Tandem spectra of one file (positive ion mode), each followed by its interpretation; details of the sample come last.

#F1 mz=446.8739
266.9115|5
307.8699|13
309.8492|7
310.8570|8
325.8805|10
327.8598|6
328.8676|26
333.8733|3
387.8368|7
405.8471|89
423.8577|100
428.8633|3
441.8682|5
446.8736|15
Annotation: Likely inorganic or metal-containing ion. Retention 11.3 min.

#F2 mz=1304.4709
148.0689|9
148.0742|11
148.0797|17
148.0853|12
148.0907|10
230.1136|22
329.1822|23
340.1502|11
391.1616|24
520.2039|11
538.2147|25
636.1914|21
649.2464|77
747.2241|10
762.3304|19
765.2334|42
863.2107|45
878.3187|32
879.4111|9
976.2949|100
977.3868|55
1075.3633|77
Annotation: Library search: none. Formula: undetermined. Retention 11.6 min.

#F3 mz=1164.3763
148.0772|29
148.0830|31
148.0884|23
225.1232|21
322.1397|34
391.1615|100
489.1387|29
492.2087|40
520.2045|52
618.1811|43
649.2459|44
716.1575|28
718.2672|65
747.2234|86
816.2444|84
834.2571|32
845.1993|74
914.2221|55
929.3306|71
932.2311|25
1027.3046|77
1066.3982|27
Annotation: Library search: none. Formula: undetermined. Neutral losses: H3PO4 to 1066.3982. Retention 11.6 min.

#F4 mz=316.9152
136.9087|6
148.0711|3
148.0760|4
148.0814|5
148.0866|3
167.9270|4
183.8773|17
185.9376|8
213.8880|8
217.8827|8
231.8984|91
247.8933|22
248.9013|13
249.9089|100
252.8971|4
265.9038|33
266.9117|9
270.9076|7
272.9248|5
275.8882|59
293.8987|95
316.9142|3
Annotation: Likely inorganic or metal-containing ion. Retention 11.8 min.

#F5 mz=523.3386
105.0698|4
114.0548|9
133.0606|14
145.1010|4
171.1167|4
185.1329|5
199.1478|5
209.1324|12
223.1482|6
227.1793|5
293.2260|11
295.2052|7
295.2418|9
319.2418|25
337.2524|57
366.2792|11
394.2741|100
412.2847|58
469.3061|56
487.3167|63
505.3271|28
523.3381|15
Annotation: [M+H]+ of C28H46N2O7; probably CC(CCC(=O)NCC(=O)NCC(=O)O)C1CCC2C3C(O)CC4CC(O)CCC4(C)C3CC(O)C12C or a near isomer. Class: Steroids and steroid derivatives. Retention 11.8 min.
Ranked candidates for C28H46N2O7 [M+H]+: CC(CCC(=O)NCC(=O)NCC(=O)O)C1CCC2C3C(O)CC4CC(O)CCC4(C)C3CC(O)C12C, p=46%; not listed, p=54%
Fragment ions: m/z 105.0698 C8H9+; m/z 114.0548 C5H8NO2+; m/z 133.0606 C4H9N2O3+; m/z 145.1010 C11H13+; m/z 185.1329 C14H17+; m/z 199.1478 C15H19+; m/z 209.1324 C16H17+; m/z 223.1482 C17H19+; m/z 227.1793 C17H23+; m/z 295.2418 C22H31+; m/z 366.2792 C25H36NO+; m/z 394.2741 C26H36NO2+; m/z 412.2847 C26H38NO3+; m/z 469.3061 C28H41N2O4+ (loss of 3 H2O); m/z 487.3167 C28H43N2O5+ (loss of 2 H2O); m/z 505.3271 C28H45N2O6+ (loss of H2O); m/z 523.3381 C28H47N2O7+ (precursor)

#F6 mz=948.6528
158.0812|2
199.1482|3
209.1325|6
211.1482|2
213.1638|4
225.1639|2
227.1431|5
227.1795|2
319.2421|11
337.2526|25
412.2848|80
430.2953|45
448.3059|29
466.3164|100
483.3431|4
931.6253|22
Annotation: Tentatively glycocholic acid, CC(CCC(=O)NCC(=O)O)C1CCC2C3C(O)CC4CC(O)CCC4(C)C3CC(O)C12C (C26H43NO6, [2M+NH4]+). Class: Steroids and steroid derivatives. Another ion of the same compound would help confirm this. Retention 12.2 min.
Fragment ions: m/z 209.1325 C16H17+; m/z 227.1431 C16H19O+; m/z 319.2421 C24H31+; m/z 337.2526 C24H33O+; m/z 412.2848 C26H38NO3+; m/z 430.2953 C26H40NO4+; m/z 448.3059 C26H42NO5+; m/z 466.3164 C26H44NO6+; m/z 483.3431 C26H47N2O6+; m/z 931.6253 C52H87N2O12+ (loss of NH3)

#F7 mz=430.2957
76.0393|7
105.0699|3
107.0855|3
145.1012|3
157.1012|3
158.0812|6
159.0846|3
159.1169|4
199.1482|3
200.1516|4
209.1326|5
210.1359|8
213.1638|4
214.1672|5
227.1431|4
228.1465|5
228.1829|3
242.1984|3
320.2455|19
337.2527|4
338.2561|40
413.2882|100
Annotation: Ion formula probably C26H40NO4+. Some main peaks are unassigned, so the spectrum may be mixed. Retention 12.3 min.

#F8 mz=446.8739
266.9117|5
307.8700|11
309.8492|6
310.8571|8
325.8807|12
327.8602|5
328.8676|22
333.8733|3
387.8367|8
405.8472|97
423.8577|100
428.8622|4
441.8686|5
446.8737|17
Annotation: Likely inorganic or metal-containing ion. Retention 12.5 min.

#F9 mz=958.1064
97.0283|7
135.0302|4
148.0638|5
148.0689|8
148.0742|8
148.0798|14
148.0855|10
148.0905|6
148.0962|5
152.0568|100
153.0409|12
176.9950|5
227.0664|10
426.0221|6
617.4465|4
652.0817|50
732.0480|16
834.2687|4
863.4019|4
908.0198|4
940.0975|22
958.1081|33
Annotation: Likely formula C28H35N9O23P3 ([M]+, ion C28H35N9O23P3+). Retention 12.5 min.
Fragment ions: m/z 97.0283 C5H5O2+; m/z 152.0568 C5H6N5O+; m/z 153.0409 C5H5N4O2+; m/z 176.9950 C5H6O5P+; m/z 227.0664 C9H11N2O5+; m/z 958.1081 C28H35N9O23P3+ (precursor)

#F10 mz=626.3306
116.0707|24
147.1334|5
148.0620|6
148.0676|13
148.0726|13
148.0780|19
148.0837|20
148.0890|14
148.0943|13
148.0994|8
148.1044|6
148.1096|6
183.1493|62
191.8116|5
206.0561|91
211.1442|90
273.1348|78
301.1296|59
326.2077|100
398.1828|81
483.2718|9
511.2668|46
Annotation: Likely formula C31H43N7O7 ([M+H]+, ion C31H44N7O7+). Retention 12.5 min.
Fragment ions: m/z 116.0707 C5H10NO2+; m/z 183.1493 C10H19N2O+; m/z 206.0561 C9H8N3O3+; m/z 211.1442 C11H19N2O2+; m/z 273.1348 C14H17N4O2+; m/z 301.1296 C15H17N4O3+; m/z 398.1828 C20H24N5O4+; m/z 483.2718 C25H35N6O4+; m/z 511.2668 C26H35N6O5+

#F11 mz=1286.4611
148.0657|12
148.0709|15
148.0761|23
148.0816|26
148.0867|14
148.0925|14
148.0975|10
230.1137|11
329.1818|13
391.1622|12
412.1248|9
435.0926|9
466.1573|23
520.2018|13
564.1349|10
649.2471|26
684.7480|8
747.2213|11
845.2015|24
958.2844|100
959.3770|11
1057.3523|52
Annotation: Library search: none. Formula: undetermined. Retention 12.7 min.

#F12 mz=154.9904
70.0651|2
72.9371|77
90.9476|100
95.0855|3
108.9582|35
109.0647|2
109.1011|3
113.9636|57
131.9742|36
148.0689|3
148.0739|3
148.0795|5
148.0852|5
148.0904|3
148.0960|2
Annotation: Likely inorganic or metal-containing ion. Retention 12.9 min.

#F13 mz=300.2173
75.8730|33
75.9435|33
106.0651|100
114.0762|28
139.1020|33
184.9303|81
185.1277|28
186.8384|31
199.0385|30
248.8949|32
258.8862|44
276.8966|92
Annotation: Ion formula probably C16H30NO4+. Retention 12.9 min.

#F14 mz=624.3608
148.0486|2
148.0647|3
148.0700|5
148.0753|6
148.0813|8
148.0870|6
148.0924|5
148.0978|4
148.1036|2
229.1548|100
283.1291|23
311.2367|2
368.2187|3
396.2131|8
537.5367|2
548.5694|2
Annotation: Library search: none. Formula: undetermined. Retention 13.1 min.

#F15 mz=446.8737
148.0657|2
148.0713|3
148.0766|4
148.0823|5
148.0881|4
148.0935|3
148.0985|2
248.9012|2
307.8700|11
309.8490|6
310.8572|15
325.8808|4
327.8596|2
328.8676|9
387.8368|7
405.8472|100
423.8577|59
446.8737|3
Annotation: Likely inorganic or metal-containing ion. Retention 13.2 min.

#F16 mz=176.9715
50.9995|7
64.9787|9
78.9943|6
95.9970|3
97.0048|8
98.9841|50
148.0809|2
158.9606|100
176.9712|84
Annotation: Tentatively Medronic acid, O=P(O)(O)CP(=O)(O)O (CH6O6P2, [M+H]+). Class: Organic phosphonic acids and derivatives. Retention 13.2 min.
Ranked candidates for CH6O6P2 [M+H]+: Medronic acid, O=P(O)(O)CP(=O)(O)O, p=65%; not listed, p=35%
Fragment ions: m/z 97.0048 CH6O3P+ (loss of HPO3); m/z 158.9606 CH5O5P2+ (loss of H2O); m/z 176.9712 CH7O6P2+ (precursor)

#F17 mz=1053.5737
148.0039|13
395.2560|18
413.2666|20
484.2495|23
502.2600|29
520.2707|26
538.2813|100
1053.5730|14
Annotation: Ion formula C52H90N2NaO14S2+; adduct and structure open. Some main peaks are unassigned, so the spectrum may be mixed. Retention 13.5 min.

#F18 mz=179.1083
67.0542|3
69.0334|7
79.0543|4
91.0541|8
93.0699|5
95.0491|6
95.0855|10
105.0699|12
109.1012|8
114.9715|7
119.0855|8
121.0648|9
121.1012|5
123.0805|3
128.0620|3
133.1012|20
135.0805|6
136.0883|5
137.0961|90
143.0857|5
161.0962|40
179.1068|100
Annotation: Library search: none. Formula: undetermined. Small ions: 137.0961 C9H13O+, 135.0805 C9H11O+, 133.1012 C10H13+, 121.1012 C9H13+, 121.0648 C8H9O+, 119.0855 C9H11+, 109.1012 C8H13+, 105.0699 C8H9+, 95.0855 C7H11+, 95.0491 C6H7O+, 93.0699 C7H9+, 91.0541 C7H7+, 69.0334 C4H5O+. Retention 13.6 min.

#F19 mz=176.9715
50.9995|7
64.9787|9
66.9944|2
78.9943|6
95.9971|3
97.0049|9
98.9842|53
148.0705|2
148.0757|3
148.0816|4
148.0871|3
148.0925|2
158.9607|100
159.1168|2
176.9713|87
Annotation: Tentatively Medronic acid, O=P(O)(O)CP(=O)(O)O (CH6O6P2, [M+H]+). Class: Organic phosphonic acids and derivatives. Retention 13.7 min.
Ranked candidates for CH6O6P2 [M+H]+: Medronic acid, O=P(O)(O)CP(=O)(O)O, p=64%; not listed, p=36%
Fragment ions: m/z 97.0049 CH6O3P+ (loss of HPO3); m/z 158.9607 CH5O5P2+ (loss of H2O); m/z 176.9713 CH7O6P2+ (precursor)

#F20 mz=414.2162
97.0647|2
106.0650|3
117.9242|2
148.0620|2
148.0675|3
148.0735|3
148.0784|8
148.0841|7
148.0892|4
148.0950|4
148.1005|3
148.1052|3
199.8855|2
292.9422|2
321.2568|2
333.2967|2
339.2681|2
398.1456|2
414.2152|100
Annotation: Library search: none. Formula: undetermined. Small ions: 106.0650 C7H8N+, 97.0647 C6H9O+. Retention 13.8 min.

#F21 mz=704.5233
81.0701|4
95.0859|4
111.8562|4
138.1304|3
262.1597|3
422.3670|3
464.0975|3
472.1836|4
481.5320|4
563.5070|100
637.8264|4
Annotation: Ion formula C38H75NO8P+; adduct and structure open. Retention 13.9 min.

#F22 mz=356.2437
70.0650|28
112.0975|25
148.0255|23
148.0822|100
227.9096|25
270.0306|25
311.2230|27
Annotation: Ion formula probably C19H34NO5+. This scan alone may not settle the call. Retention 14.0 min.

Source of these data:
Acquired on: Orbitrap Fusion Lumos
Preparation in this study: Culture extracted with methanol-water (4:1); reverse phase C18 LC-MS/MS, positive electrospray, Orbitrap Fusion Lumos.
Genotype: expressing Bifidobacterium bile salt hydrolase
Run type: medium control
Strain: BL21(DE3)
Material: bacterial culture
Extract: methanol-water (4:1)
Method: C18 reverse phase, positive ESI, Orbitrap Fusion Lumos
Bile acid set: conjugated (TG)
Dataset: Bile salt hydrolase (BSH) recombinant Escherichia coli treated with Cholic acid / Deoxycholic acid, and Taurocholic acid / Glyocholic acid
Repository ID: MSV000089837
